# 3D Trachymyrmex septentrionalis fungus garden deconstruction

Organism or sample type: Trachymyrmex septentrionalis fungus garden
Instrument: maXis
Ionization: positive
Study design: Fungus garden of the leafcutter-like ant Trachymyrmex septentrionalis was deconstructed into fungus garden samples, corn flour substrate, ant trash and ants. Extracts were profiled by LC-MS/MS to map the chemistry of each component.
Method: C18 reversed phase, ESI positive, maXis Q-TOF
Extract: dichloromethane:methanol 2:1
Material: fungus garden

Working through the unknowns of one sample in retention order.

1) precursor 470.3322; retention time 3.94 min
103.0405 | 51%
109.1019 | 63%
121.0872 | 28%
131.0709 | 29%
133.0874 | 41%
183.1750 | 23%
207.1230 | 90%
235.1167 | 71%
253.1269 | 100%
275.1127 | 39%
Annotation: By mass alone: 133.0874 C6H13O3+, 121.0872 C5H13O3+, 109.1019 C8H13+.

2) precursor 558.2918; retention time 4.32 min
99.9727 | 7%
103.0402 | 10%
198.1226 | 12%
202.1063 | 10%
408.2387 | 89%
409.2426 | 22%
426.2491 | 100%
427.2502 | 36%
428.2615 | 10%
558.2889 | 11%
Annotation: Precursor loses C5H8O4 to 426.2491. By mass alone: 103.0402 C4H7O3+.

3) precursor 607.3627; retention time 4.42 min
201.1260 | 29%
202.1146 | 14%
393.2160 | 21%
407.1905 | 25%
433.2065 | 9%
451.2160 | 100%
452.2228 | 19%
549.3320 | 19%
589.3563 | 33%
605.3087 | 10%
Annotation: Precursor loses H2O to 589.3563.
